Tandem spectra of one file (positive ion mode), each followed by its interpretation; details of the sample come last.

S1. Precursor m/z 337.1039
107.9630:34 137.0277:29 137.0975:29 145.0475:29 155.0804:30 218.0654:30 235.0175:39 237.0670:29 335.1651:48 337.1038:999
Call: Ion formula C18H18NaO5+; adduct and structure open. This ion alone may not settle the call. Observed at 0.8 min.

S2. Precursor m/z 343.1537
105.0324:490[C7H5O+] 106.0363:167 133.0975:43 143.0884:43 163.0743:999[C10H11O2+] 164.0764:133 185.1680:43 262.0631:48 287.6910:43 341.0699:44
Call: Tentatively Di(propylene glycol) dibenzoate, CC(COCC(C)OC(=O)c1ccccc1)OC(=O)c1ccccc1 or a related isomer (C20H22O5, [M+H]+). A better scan would help confirm this. Observed at 0.8 min.
Ranked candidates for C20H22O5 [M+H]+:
  Di(propylene glycol) dibenzoate, CC(COCC(C)OC(=O)c1ccccc1)OC(=O)c1ccccc1, p=37%
  2-(2-benzoyloxypropoxy)propyl benzoate, CC(COC(=O)c1ccccc1)OCC(C)OC(=O)c1ccccc1, p=6%
  3-(3-benzoyloxypropoxy)propyl benzoate, O=C(OCCCOCCCOC(=O)c1ccccc1)c1ccccc1, p=4%
  none of these, p=53%

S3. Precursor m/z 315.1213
105.0317:141[C7H5O+ benzoyl] 149.0584:999[C9H9O2+ (*CCOC(=O)c1ccccc1)] 150.0614:125 150.0927:27 177.0895:257[C11H13O2+] 178.0902:46 200.1413:30 246.0462:28 276.8093:31 313.1605:84
Call: [M+H]+ of C18H18O5, probably Diethylene glycol dibenzoate, O=C(OCCOCCOC(=O)c1ccccc1)c1ccccc1. Class: Benzene and substituted derivatives. Observed at 0.8 min.
Ranked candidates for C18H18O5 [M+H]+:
  Diethylene glycol dibenzoate, O=C(OCCOCCOC(=O)c1ccccc1)c1ccccc1, p=84%
  none of these, p=16%

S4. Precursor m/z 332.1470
105.0316:230[C7H5O+] 149.0584:999[C9H9O2+] 150.0606:147 151.0661:71 201.0725:45[C9H13O5+] 259.0849:48 273.9489:43 279.1595:43 279.2061:43 291.0901:50
Call: Tentatively Diethylene glycol dibenzoate, O=C(OCCOCCOC(=O)c1ccccc1)c1ccccc1 (C18H18O5, [M+NH4]+). Class: Benzene and substituted derivatives. Observed at 0.9 min.
Ranked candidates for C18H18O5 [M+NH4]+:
  Diethylene glycol dibenzoate, O=C(OCCOCCOC(=O)c1ccccc1)c1ccccc1, p=50%
  none of these, p=50%

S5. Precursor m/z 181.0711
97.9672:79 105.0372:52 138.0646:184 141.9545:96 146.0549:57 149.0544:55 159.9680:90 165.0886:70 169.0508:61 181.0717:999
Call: Ion formula C7H9N4O2+; adduct and structure open. A better scan would help confirm this. Observed at 0.9 min.

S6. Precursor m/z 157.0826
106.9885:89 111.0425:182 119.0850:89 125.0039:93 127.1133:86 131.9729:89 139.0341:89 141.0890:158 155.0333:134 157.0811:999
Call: Ion formula probably C6H14NaO3+. The call may need more than this one scan. Observed at 0.9 min.

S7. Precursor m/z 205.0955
115.0516:71 117.0559:69 118.0645:102[C8H8N+ (*c1c[nH]c2ccccc12)] 143.0715:89 144.0795:136[C10H10N+ (CH3NO2 lost)] 146.0575:366[C9H8NO+ (C2H5NO lost)] 159.0910:84[C10H11N2+ tryptophan immonium] 188.0690:999[C11H10NO2+ (NH3 lost)] 189.0726:85 205.0950:80[precursor]
Call: [M+H]+ of C11H12N2O2, probably Tryptophan, NC(Cc1c[nH]c2ccccc12)C(=O)O. Class: Indoles and derivatives. Observed at 1.1 min.
Ranked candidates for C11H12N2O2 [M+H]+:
  Tryptophan, NC(Cc1c[nH]c2ccccc12)C(=O)O, p=80%
  none of these, p=20%

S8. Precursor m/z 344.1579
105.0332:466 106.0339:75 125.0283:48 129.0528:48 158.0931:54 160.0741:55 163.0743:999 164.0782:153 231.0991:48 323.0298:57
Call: Tentatively Di(propylene glycol) dibenzoate, CC(COCC(C)OC(=O)c1ccccc1)OC(=O)c1ccccc1 or a related isomer (C20H22O5, [M+H]+). The selected precursor is its M+1 isotope peak. Observed at 1.2 min.

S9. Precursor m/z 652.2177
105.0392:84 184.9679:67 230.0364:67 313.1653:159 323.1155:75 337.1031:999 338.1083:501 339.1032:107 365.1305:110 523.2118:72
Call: Ion formula probably C36H36NaO10+. The selected precursor is its M+1 isotope peak. Observed at 1.2 min.

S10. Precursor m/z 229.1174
118.0851:503[C5H12NO2+] 149.0584:128[C9H9O2+ (CH8N2O2 lost)] 163.9400:112 173.1310:138 183.1116:999[C9H15N2O2+ (CH2O2 lost)] 184.1113:197 210.0519:151 211.1022:141 227.0789:105 229.1171:470[precursor]
Call: C10H17N2O4+; most likely C10H16N2O4 as [M+H]+. No structure assigned. A better scan would help confirm this. Observed at 1.3 min.
Ranked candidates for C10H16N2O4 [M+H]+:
  Pyroglutamylvaline, CC(C)C(NC(=O)C1CCC(=O)N1)C(=O)O, p=26%
  none of these, p=74%

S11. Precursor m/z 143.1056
97.1004:68[C7H13+ (CH2O2 lost)] 97.9656:61 105.0685:71 107.0841:979[C8H11+ (2 H2O lost)] 113.0961:73[C7H13O+ (CH2O lost)] 118.0438:197 125.0950:879[C8H13O+ (H2O lost)] 126.0972:83 126.9676:102 143.1055:999[precursor]
Call: Ion formula probably C8H15O2+. A better scan would help confirm this. Observed at 1.4 min.
Ranked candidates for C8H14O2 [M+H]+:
  CCCC1CCCC(=O)O1, p=16%
  4,4-dimethyloxepan-2-one, CC1(C)CCCOC(=O)C1, p=6%
  6,7-dimethyloxepan-2-one, CC1CCCC(=O)OC1C, p=6%
  gamma-Octanolactone, CCCCC1CCC(=O)O1, p=4%
  none of these, p=68%

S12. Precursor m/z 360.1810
105.0327:341[C7H5O+] 108.9920:46 143.1033:39 163.0741:999[C10H11O2+] 164.0780:150 165.0780:75 181.0571:46 193.0386:41 206.9943:46 263.0796:44
Call: [M+NH4]+ of C20H22O5; probably Di(propylene glycol) dibenzoate, CC(COCC(C)OC(=O)c1ccccc1)OC(=O)c1ccccc1 or a near isomer. Class: Benzene and substituted derivatives. Observed at 1.4 min.
Ranked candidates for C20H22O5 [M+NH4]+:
  Di(propylene glycol) dibenzoate, CC(COCC(C)OC(=O)c1ccccc1)OC(=O)c1ccccc1, p=30%
  2-(2-benzoyloxypropoxy)propyl benzoate, CC(COC(=O)c1ccccc1)OCC(C)OC(=O)c1ccccc1, p=14%
  2-(1-benzoyloxypropan-2-yloxy)propyl benzoate, CC(COC(=O)c1ccccc1)OC(C)COC(=O)c1ccccc1, p=6%
  3-(3-benzoyloxypropoxy)propyl benzoate, O=C(OCCCOCCCOC(=O)c1ccccc1)c1ccccc1, p=4%
  none of these, p=46%

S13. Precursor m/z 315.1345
105.0339:416[C7H5O+] 138.1237:48 149.0584:999[C9H9O2+] 150.0613:71 177.0895:238[C11H13O2+] 178.0946:79 183.0957:50 252.1019:54[C16H14NO2+ (CH5NO2 lost)] 280.3100:48 313.1636:184
Call: Ion formula probably C17H19N2O4+. Observed at 1.5 min.

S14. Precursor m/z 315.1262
105.0319:526[C7H5O+] 106.0322:121 125.0994:82 149.0573:999[C9H9O2+] 150.0629:268 173.0734:88 177.0879:209[C11H13O2+] 207.0343:85 306.9980:88 313.1599:121
Call: Tentatively Diethylene glycol dibenzoate, O=C(OCCOCCOC(=O)c1ccccc1)c1ccccc1 (C18H18O5, [M+H]+). Observed at 1.5 min.
Ranked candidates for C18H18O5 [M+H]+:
  Diethylene glycol dibenzoate, O=C(OCCOCCOC(=O)c1ccccc1)c1ccccc1, p=56%
  none of these, p=44%

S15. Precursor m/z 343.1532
97.0253:47 105.0317:391[C7H5O+] 106.0359:37 126.0529:42 141.0881:41 163.0737:999[C10H11O2+] 164.0772:250 183.0978:223 220.9962:39 230.9116:50
Call: Tentatively Di(propylene glycol) dibenzoate, CC(COCC(C)OC(=O)c1ccccc1)OC(=O)c1ccccc1 or a related isomer (C20H22O5, [M+H]+). Observed at 1.5 min.
Ranked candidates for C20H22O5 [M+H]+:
  Di(propylene glycol) dibenzoate, CC(COCC(C)OC(=O)c1ccccc1)OC(=O)c1ccccc1, p=30%
  2-(2-benzoyloxypropoxy)propyl benzoate, CC(COC(=O)c1ccccc1)OCC(C)OC(=O)c1ccccc1, p=20%
  3-(3-benzoyloxypropoxy)propyl benzoate, O=C(OCCCOCCCOC(=O)c1ccccc1)c1ccccc1, p=10%
  3-(2-benzoyloxypropoxy)propyl benzoate, CC(COCCCOC(=O)c1ccccc1)OC(=O)c1ccccc1, p=4%
  none of these, p=36%

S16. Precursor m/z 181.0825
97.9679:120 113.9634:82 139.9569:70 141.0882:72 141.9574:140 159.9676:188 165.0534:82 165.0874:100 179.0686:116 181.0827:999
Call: Ion formula probably C8H14NaO3+. This ion alone may not settle the call. Observed at 1.6 min.

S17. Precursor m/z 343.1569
105.0322:432[C7H5O+] 106.0376:77 107.0415:47 163.0741:999[C10H11O2+] 164.0775:240 181.0822:126 183.0969:144 189.0515:47[C11H9O3+] 283.0228:72 295.1338:48[C19H19O3+ (CH4O2 lost)]
Call: Tentatively Di(propylene glycol) dibenzoate, CC(COCC(C)OC(=O)c1ccccc1)OC(=O)c1ccccc1 (C20H22O5, [M+H]+). Class: Benzene and substituted derivatives. Observed at 1.6 min.
Ranked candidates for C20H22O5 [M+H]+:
  Di(propylene glycol) dibenzoate, CC(COCC(C)OC(=O)c1ccccc1)OC(=O)c1ccccc1, p=55%
  2-(2-benzoyloxypropoxy)propyl benzoate, CC(COC(=O)c1ccccc1)OCC(C)OC(=O)c1ccccc1, p=20%
  3-(3-benzoyloxypropoxy)propyl benzoate, O=C(OCCCOCCCOC(=O)c1ccccc1)c1ccccc1, p=6%
  2-(1-benzoyloxypropan-2-yloxy)propyl benzoate, CC(COC(=O)c1ccccc1)OC(C)COC(=O)c1ccccc1, p=6%
  none of these, p=13%

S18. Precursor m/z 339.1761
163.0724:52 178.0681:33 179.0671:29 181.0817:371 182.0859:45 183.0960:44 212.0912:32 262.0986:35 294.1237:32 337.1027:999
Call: Ion formula probably C16H28NaO6+. Some main peaks are unassigned, so the spectrum may be mixed. Observed at 1.6 min.

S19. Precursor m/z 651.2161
272.0533:43 282.0903:37 337.1034:999 338.1063:229 339.1059:100 353.1232:52[C17H21O8+] 384.1105:39 412.1125:37 466.1311:40 507.1024:39
Call: Ion formula probably C36H36NaO10+. A better scan would help confirm this. Observed at 1.7 min.

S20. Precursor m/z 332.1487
104.8682:59 105.0329:333[C7H5O+] 149.0588:999[C9H9O2+] 150.0597:140 151.0978:55 174.0032:55 199.1805:103 214.1199:55[C14H16NO+] 219.0617:68[C12H11O4+] 223.0998:57
Call: Ion formula probably C18H22NO5+. Observed at 1.7 min.
Ranked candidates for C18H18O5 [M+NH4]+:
  Diethylene glycol dibenzoate, O=C(OCCOCCOC(=O)c1ccccc1)c1ccccc1, p=30%
  none of these, p=70%

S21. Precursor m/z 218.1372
127.0774:91 137.0957:127[C9H13O+ (CH7NO3 lost)] 144.0775:146 159.1172:120 160.0389:94 168.0674:91 174.1133:85[C8H16NO3+ (C2H4O lost)] 183.0998:999[C10H15O3+ (H2O + NH3 lost)] 185.0976:85 201.1071:107
Call: Ion formula probably C10H20NO4+. Observed at 1.9 min.

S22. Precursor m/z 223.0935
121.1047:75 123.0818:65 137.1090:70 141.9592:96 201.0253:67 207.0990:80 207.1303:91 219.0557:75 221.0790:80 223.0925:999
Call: Ion formula probably C10H16NaO4+. This ion alone may not settle the call. Observed at 2.0 min.

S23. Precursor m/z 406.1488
104.0693:58[C4H10NO2+] 123.0422:95[C7H7O2+] 139.0372:64[C7H7O3+] 151.0378:148[C8H7O3+] 207.0652:41[C11H11O4+] 207.0962:32 279.1162:32 303.0843:999[C16H15O6+] 304.0900:189 305.0876:47
Call: Ion formula C20H24NO8+; adduct and structure open. Class: Flavonoids. A better scan would help confirm this. Observed at 2.0 min.

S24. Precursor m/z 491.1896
123.0446:291[C7H7O2+] 139.0383:422[C7H7O3+] 140.0369:67 160.9936:85[CH5O9+] 161.0581:125[C10H9O2+] 165.0508:71 275.0985:71[C8H19O10+] 291.0850:999[C15H15O6+] 292.0878:181 337.1006:67
Call: Ion formula probably C25H31O10+. Observed at 2.0 min.

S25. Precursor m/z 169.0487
93.0320:40[C6H5O+ (C2H4O3 lost)] 109.0277:166[C6H5O2+ (C2H4O2 lost)] 111.0069:88[C5H3O3+ (C3H6O lost)] 111.0790:35 125.0590:114[C7H9O2+ (CO2 lost)] 126.0302:112 141.0533:846[C7H9O3+ (CO lost)] 142.0568:67 151.0397:73[C8H7O3+ (H2O lost)] 169.0485:999[precursor]
Call: C8H9O4+; most likely C8H8O4 as [M+H]+. No structure assigned. Observed at 2.1 min.
Ranked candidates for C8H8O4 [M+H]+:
  2,6-Dimethoxyquinone, COC1=CC(=O)C=C(OC)C1=O, p=30%
  2,5-Dimethoxy-1,4-benzoquinone, COC1=CC(=O)C(OC)=CC1=O, p=17%
  4,5-dimethoxycyclohexa-3,5-diene-1,2-dione, COC1=CC(=O)C(=O)C=C1OC, p=9%
  3,5-dimethoxycyclohexa-3,5-diene-1,2-dione, COC1=CC(=O)C(=O)C(OC)=C1, p=5%
  none of these, p=39%

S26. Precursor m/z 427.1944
119.0851:131[C9H11+] 133.0998:90[C10H13+] 143.0820:126 172.0874:88 203.1083:99 225.0791:88 225.1565:90 247.1306:320[C15H19O3+] 265.1434:999[C15H21O4+] 266.1474:129
Call: Ion formula probably C21H31O9+. This ion alone may not settle the call. Observed at 2.1 min.

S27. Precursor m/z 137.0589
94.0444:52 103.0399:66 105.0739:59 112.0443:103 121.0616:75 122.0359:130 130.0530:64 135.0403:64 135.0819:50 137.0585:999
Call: Ion formula probably C8H9O2+. Observed at 2.1 min.

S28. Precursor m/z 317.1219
105.0312:422[C7H5O+] 149.0597:999[C9H9O2+] 159.1108:387 170.0551:153 171.0989:456[C9H15O3+] 197.0804:188[C10H13O4+] 221.0795:162[C12H13O4+ (C2H8O4 lost)] 251.0930:133 263.0905:439[C14H15O5+ (3 H2O lost)] 281.1045:214
Call: C14H21O8+; most likely C14H20O8 as [M+H]+. No structure assigned. A better scan would help confirm this. Observed at 2.2 min.

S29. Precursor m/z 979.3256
185.0802:105[C9H13O4+] 347.1267:68 348.1290:65 369.1112:58 403.0853:58 498.1493:63 501.1549:999 502.1557:338 503.1652:70 504.1651:58
Call: Ion formula C40H60NaO26+; adduct and structure open. A better scan would help confirm this. Observed at 2.2 min.

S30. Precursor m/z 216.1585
105.0303:69 130.1206:215[C7H16NO+ (C4H6O2 lost)] 153.0897:91[C9H13O2+ (C2H9NO lost)] 181.0851:74 182.0903:102 198.0512:91 198.1468:999[C11H20NO2+ (H2O lost)] 199.1011:104 199.1510:238 216.1587:509[precursor]
Call: Ion formula probably C11H22NO3+. Observed at 2.2 min.

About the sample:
Organism: Homo sapiens
Instrument: maXis
Material: skin swab
Study: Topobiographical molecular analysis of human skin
